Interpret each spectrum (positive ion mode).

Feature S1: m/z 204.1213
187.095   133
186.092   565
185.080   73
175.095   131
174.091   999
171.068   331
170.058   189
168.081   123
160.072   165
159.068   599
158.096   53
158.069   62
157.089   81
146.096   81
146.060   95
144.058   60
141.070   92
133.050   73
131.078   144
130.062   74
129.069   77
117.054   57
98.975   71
Low-mass fragments fit 117.054 C5H9O3+. Formula: undetermined. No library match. Retention time: 0.8 min.

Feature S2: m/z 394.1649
319.134   55
265.122   31
248.095   291 = C10H18NO4S+
230.084   37
191.072   35
170.025   40
164.016   53 = C8H6NOS+
163.029   42
162.096   36
162.022   999 = C5H8NO3S+
145.068   207 = C7H13OS+
144.011   283 = C5H6NO2S+
130.047   63
127.057   126 = C7H11S+
117.016   30
116.017   336 = C4H6NOS+
99.055   37
86.988   31
84.043   38
76.021   30
Tentatively CCCC(O)CSCC(NC(=O)CCC(N)C(=O)O)C(=O)NCC(=O)O or a related isomer (C15H27N3O7S, [M+H]+). Class: Carboxylic acids and derivatives. Retention time: 1.8 min.
Structure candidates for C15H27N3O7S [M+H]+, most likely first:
NC(CCC(=O)NC(CSCCCCCO)C(=O)NCC(=O)O)C(=O)O, p=9%
CC(C)(CCO)SCC(NC(=O)CCC(N)C(=O)O)C(=O)NCC(=O)O, p=9%
CCCC(O)CSCC(NC(=O)CCC(N)C(=O)O)C(=O)NCC(=O)O, p=5%
other, p=77%

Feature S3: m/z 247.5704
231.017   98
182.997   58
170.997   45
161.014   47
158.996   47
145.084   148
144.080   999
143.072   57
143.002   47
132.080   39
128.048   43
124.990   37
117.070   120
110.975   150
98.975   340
Formula: undetermined. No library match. Retention time: 3.8 min.

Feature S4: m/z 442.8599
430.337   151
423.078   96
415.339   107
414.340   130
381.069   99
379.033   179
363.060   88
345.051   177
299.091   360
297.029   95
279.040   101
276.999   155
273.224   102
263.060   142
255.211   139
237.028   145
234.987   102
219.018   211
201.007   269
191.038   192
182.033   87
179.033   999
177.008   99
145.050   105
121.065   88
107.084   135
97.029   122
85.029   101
Low-mass fragments fit 121.065 C8H9O+, 97.029 C5H5O2+. Formula: undetermined. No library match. Retention time: 4.1 min.

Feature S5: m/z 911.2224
911.223   999 = C41H44NaO22+ precursor
611.185   36
610.184   106
609.180   475
463.125   30 = C13H28NaO16+
303.051   26
293.171   27 = C15H26NaO4+
147.044   23 = C9H7O2+
Ion formula probably C41H44NaO22+. Retention time: 4.3 min.
Structure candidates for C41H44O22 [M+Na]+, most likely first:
CC1OC(OCC2OC(Oc3c(-c4ccc(O)c(O)c4)oc4cc(O)cc(O)c4c3=O)C(OC3OCC(O)(COC(=O)C=Cc4ccc(O)cc4)C3O)C(O)C2O)C(O)C(O)C1O, p=6%
camelliquercetiside C, CC1OC(OCC2OC(Oc3c(-c4ccc(O)c(O)c4)oc4cc(O)cc(O)c4c3=O)C(OC(=O)C=Cc3ccc(O)cc3)C(OC3OCC(O)C(O)C3O)C2O)C(O)C(O)C1O, p=5%
other, p=89%

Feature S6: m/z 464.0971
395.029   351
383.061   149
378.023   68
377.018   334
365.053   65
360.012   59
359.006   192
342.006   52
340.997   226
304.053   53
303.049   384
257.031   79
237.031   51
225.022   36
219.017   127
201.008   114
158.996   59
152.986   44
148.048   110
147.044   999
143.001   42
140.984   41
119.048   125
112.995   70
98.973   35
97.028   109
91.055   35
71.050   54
Ranked ion formulas (unconfirmed): C16H22N3O11S+ (94% of fragment height). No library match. Retention time: 4.3 min.

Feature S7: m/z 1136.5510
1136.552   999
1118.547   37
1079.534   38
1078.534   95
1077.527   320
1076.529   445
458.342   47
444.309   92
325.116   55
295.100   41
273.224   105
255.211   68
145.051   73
Ion formula C54H87O25+; adduct and structure open. The selected precursor is its M+1 isotope peak. Retention time: 4.7 min.

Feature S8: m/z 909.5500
909.543   403 = C47H83NaO13P+ precursor
907.546   51
844.545   66
783.569   135
782.569   146
723.500   79
650.506   59
649.513   151
629.525   55
628.538   97
627.537   156
599.492   82
577.521   47 = C37H69O4+
504.340   45
341.306   53
286.989   105
284.024   55
283.018   999 = C6H13NaO9P+
146.984   90 = C4H4O4P+
132.987   52
C47H83NaO13P+; most likely C47H83O13P as [M+Na]+. No structure assigned. Class: Glycerophospholipids. Retention time: 8.1 min.

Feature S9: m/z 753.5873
697.475   54
696.533   31
695.521   50
694.516   42 = C38H74NNaO6P+ (loss of C3H9N)
573.480   58
570.528   65
551.514   54
364.287   32
363.287   43
184.073   999
146.981   179 = C2H5NaO4P+
86.096   56 = C5H12N+
Ion formula probably C41H83N2NaO6P+. Retention time: 8.4 min.

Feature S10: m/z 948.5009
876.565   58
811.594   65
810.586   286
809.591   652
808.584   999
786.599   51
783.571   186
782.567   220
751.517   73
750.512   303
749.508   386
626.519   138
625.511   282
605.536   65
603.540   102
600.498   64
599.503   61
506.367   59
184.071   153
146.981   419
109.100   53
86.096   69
Low-mass fragments fit 109.100 C8H13+, 86.096 C5H12N+. Formula: undetermined. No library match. Retention time: 9.5 min.

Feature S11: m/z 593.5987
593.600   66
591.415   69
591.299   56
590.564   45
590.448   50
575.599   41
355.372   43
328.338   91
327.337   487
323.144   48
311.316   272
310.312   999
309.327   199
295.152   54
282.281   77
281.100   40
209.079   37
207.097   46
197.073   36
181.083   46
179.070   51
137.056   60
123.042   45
Ion formula probably C38H77N2O2+. The call may need more than this one scan. Retention time: 10.7 min.

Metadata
Source given for the study: food metagenome
Acquired on: maXis
Run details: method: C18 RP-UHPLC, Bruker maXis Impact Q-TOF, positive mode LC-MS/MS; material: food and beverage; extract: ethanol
Data set: Global Foodomics dataset 3500
